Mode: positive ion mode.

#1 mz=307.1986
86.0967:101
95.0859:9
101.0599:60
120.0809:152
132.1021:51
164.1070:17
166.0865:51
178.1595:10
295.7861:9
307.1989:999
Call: Tentative composition C15H28N2NaO3+. This ion alone may not settle the call. Estimated probability 0.63. Elutes at 3.2 min.
Peak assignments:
  307.1989 C15H28N2NaO3+ precursor
  178.1595 C12H20N+ (C3H8NNaO3 lost)
  166.0865 C9H12NO2+ (C6H16NNaO lost)
  164.1070 C10H14NO+ (C5H14NNaO2 lost)
  132.1021 C6H14NO2+ (C9H14NNaO lost)
  120.0809 C8H10N+ (C7H18NNaO3 lost)
  101.0599 C5H9O2+
  95.0859 C7H11+
  86.0967 C5H12N+

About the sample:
Species: Amycolatopsis
Instrument: Q-Exactive
Study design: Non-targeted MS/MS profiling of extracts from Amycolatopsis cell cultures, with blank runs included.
Preparation in this study: Cell culture extracts analysed by LC-MS/MS on a Q-Exactive instrument.
Material: cell culture extract
Method: Q-Exactive LC-MS/MS
Data set: Amycolatopsis Extracts
Tags: Amycolatopsis, LC-MS/MS, extracts
